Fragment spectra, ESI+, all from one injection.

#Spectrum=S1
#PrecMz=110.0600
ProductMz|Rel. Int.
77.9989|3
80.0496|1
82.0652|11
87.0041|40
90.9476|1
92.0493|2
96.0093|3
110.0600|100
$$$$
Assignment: Best ion formula, uncertain: C6H8NO+. tR 0.7 min.

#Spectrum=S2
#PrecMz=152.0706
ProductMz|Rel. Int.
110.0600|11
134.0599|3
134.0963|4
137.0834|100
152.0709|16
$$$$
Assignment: Likely formula C8H9NO2 ([M+H]+, ion C8H10NO2+). tR 0.7 min.

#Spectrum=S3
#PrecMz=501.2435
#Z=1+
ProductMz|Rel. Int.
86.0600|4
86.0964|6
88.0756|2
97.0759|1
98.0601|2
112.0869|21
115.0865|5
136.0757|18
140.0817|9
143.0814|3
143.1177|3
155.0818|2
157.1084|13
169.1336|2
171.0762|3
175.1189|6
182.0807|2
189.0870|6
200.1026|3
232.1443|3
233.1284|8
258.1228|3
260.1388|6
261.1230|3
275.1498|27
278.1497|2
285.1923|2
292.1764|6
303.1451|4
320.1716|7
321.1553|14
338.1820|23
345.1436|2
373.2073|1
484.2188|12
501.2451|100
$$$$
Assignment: [M+H]+ of C24H32N6O6; probably Arg-Tyr-Tyr, NC(N)=NCCCC(N)C(=O)NC(Cc1ccc(O)cc1)C(=O)NC(Cc1ccc(O)cc1)C(=O)O or a near isomer. Likely class: Polypeptides. tR 0.8 min.
Peak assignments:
m/z 86.0600 C4H8NO+
m/z 86.0964 C5H12N+
m/z 88.0756 C4H10NO+
m/z 97.0759 C5H9N2+
m/z 98.0601 C5H8NO+
m/z 112.0869 C5H10N3+
m/z 115.0865 C5H11N2O+
m/z 136.0757 C8H10NO+
m/z 140.0817 C6H10N3O+
m/z 143.0814 C6H11N2O2+
m/z 143.1177 C7H15N2O+
m/z 155.0818 C7H11N2O2+
m/z 157.1084 C6H13N4O+
m/z 169.1336 C9H17N2O+
m/z 171.0762 C7H11N2O3+
m/z 175.1189 C6H15N4O2+
m/z 182.0807 C9H12NO3+
m/z 189.0870 C7H13N2O4+
m/z 200.1026 C8H14N3O3+
m/z 232.1443 C13H18N3O+
m/z 233.1284 C13H17N2O2+
m/z 258.1228 C14H16N3O2+
m/z 260.1388 C14H18N3O2+
m/z 261.1230 C14H17N2O3+
m/z 278.1497 C14H20N3O3+
m/z 285.1923 C13H25N4O3+
m/z 303.1451 C15H19N4O3+
m/z 320.1716 C15H22N5O3+
m/z 321.1553 C15H21N4O4+
m/z 338.1820 C15H24N5O4+
m/z 345.1436 C18H21N2O5+
m/z 373.2073 C16H29N4O6+
m/z 484.2188 C24H30N5O6+ (loss of NH3)
m/z 501.2451 C24H33N6O6+ precursor
Possible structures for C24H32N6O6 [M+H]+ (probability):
Arg-Tyr-Tyr, NC(N)=NCCCC(N)C(=O)NC(Cc1ccc(O)cc1)C(=O)NC(Cc1ccc(O)cc1)C(=O)O: 0.73
Tyr-Arg-Tyr, NC(N)=NCCCC(NC(=O)C(N)Cc1ccc(O)cc1)C(=O)NC(Cc1ccc(O)cc1)C(=O)O: 0.05
something else: 0.22

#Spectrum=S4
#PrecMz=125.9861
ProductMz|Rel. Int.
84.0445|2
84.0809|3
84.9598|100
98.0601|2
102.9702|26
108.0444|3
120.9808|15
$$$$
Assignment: Likely calcium adduct ion: CaC3H4NO2+. tR 0.8 min.

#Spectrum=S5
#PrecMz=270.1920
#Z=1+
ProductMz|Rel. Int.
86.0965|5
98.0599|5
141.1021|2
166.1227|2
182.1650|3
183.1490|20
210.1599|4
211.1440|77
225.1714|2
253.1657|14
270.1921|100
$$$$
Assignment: [M+H]+ of C12H23N5O2; a weak lead is cyclo(L-Leu-Arg), CC(C)CC1NC(=O)C(CCCNC(=N)N)NC1=O or something close to it. Likely class: Carboxylic acids and derivatives. tR 0.8 min.
Peak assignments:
m/z 86.0965 C5H12N+
m/z 98.0599 C5H8NO+
m/z 183.1490 C10H19N2O+ (loss of C2H5N3O)
m/z 210.1599 C11H20N3O+ (loss of CH4N2O)
m/z 211.1440 C11H19N2O2+ (loss of CH5N3)
m/z 253.1657 C12H21N4O2+ (loss of NH3)
m/z 270.1921 C12H24N5O2+ precursor
Possible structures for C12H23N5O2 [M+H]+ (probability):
cyclo(L-Leu-Arg), CC(C)CC1NC(=O)C(CCCNC(=N)N)NC1=O: 0.42
CCC(C)C1NC(=O)C(CCCNC(=N)N)NC1=O (in silico): 0.08
something else: 0.50

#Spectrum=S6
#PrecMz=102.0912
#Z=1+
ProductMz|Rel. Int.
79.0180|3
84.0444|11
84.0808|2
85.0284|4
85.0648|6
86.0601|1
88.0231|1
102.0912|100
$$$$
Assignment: Ion formula C5H12NO+; adduct and structure open. tR 0.8 min.

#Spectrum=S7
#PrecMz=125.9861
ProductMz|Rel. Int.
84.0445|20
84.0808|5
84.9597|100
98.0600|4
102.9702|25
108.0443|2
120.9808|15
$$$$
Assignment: Likely calcium adduct ion: CaC3H4NO2+. tR 0.9 min.

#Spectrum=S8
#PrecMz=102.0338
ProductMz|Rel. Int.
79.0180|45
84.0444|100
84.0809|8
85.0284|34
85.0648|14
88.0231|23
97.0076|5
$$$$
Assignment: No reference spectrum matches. No formula scored well. tR 1.0 min.

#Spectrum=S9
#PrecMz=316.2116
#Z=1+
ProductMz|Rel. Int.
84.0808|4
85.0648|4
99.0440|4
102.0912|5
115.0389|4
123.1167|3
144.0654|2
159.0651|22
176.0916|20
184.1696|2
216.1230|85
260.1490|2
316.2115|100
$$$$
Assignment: Tentatively COC(=O)CCC(=O)OCCN1C(C)(C)CC(O)CC1(C)C (C16H29NO5, [M+H]+). tR 1.0 min.
Peak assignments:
m/z 84.0808 C5H10N+
m/z 85.0648 C5H9O+
m/z 99.0440 C5H7O2+
m/z 102.0912 C5H12NO+
m/z 115.0389 C5H7O3+
m/z 159.0651 C7H11O4+
m/z 176.0916 C7H14NO4+
m/z 216.1230 C10H18NO4+
m/z 316.2115 C16H30NO5+ precursor
Possible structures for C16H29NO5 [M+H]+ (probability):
COC(=O)CCC(=O)OCCN1C(C)(C)CC(O)CC1(C)C: 0.66
C=C(CC(=O)OC)OOCCN1C(C)(C)CC(O)CC1(C)C: 0.06
COC(=O)CCC(=O)OCCN1C(C)(C)CCC(O)C1(C)C: 0.03
something else: 0.25

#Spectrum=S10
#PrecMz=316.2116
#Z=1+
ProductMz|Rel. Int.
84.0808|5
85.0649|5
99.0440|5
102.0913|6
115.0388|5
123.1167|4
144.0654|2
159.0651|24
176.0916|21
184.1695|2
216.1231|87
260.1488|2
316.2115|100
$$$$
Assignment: Tentatively COC(=O)CCC(=O)OCCN1C(C)(C)CC(O)CC1(C)C (C16H29NO5, [M+H]+). tR 1.1 min.
Peak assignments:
m/z 84.0808 C5H10N+
m/z 85.0649 C5H9O+
m/z 99.0440 C5H7O2+
m/z 102.0913 C5H12NO+
m/z 115.0388 C5H7O3+
m/z 123.1167 C9H15+
m/z 159.0651 C7H11O4+
m/z 176.0916 C7H14NO4+
m/z 216.1231 C10H18NO4+
m/z 316.2115 C16H30NO5+ precursor
Possible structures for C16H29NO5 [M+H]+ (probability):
COC(=O)CCC(=O)OCCN1C(C)(C)CC(O)CC1(C)C: 0.66
C=C(CC(=O)OC)OOCCN1C(C)(C)CC(O)CC1(C)C: 0.06
COC(=O)CCC(=O)OCCN1C(C)(C)CCC(O)C1(C)C: 0.03
something else: 0.25

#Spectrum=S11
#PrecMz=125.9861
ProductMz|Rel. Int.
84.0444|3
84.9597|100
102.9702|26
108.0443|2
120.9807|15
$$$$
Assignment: Likely calcium adduct ion: CaC3H4NO2+. tR 1.1 min.

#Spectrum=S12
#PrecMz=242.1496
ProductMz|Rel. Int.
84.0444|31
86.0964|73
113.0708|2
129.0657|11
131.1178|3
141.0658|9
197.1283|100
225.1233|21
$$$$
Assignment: [M+H]+ of C11H19N3O3; a weak lead is CC(C)CC1NC(=O)C(CCC(N)=O)NC1=O or something close to it. Likely class: Carboxylic acids and derivatives. tR 1.1 min.
Peak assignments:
m/z 84.0444 C4H6NO+
m/z 86.0964 C5H12N+
m/z 129.0657 C5H9N2O2+
m/z 141.0658 C6H9N2O2+
m/z 197.1283 C10H17N2O2+ (loss of CH3NO)
m/z 225.1233 C11H17N2O3+ (loss of NH3)
Possible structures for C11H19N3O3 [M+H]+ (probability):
CC(C)CC1NC(=O)C(CCC(N)=O)NC1=O: 0.63
3-(5-butan-2-yl-3,6-dioxopiperazin-2-yl)propanamide, CCC(C)C1NC(=O)C(CCC(N)=O)NC1=O (in silico): 0.03
something else: 0.34

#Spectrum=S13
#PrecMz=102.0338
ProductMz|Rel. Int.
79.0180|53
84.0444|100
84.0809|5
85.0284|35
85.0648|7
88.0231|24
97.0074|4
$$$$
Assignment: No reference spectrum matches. No formula scored well. tR 1.2 min.

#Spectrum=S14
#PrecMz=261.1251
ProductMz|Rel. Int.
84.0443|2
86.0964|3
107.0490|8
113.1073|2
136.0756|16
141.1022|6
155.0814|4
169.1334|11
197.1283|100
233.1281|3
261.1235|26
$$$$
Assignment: Likely formula C14H16N2O3 ([M+H]+, ion C14H17N2O3+). tR 1.2 min.

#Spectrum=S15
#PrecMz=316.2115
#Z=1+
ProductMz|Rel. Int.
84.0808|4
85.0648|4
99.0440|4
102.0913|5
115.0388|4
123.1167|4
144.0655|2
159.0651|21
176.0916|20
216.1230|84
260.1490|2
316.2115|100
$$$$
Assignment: Tentatively COC(=O)CCC(=O)OCCN1C(C)(C)CC(O)CC1(C)C (C16H29NO5, [M+H]+). tR 1.2 min.
Peak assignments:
m/z 84.0808 C5H10N+
m/z 85.0648 C5H9O+
m/z 99.0440 C5H7O2+
m/z 102.0913 C5H12NO+
m/z 115.0388 C5H7O3+
m/z 123.1167 C9H15+
m/z 159.0651 C7H11O4+
m/z 176.0916 C7H14NO4+
m/z 216.1230 C10H18NO4+
m/z 316.2115 C16H30NO5+ precursor
Possible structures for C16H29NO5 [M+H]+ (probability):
COC(=O)CCC(=O)OCCN1C(C)(C)CC(O)CC1(C)C: 0.66
C=C(CC(=O)OC)OOCCN1C(C)(C)CC(O)CC1(C)C: 0.06
COC(=O)CCC(=O)OCCN1C(C)(C)CCC(O)C1(C)C: 0.03
something else: 0.25

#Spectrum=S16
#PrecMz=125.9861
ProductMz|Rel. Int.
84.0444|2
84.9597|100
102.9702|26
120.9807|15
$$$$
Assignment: Likely calcium adduct ion: CaC3H4NO2+. tR 1.2 min.

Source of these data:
Species: Homo sapiens
MS platform: Q Exactive
Study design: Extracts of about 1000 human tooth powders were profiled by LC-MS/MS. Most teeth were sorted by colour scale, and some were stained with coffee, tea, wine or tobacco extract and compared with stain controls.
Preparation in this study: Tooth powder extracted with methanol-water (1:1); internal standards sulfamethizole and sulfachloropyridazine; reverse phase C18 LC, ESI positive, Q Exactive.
Run details: clinical group: no disease reported; extract: methanol-water (1:1); material: tooth powder; method: C18 reverse phase, ESI positive, Q Exactive
Title: phase2 1000 teeth
Keywords: Teeth, Stains
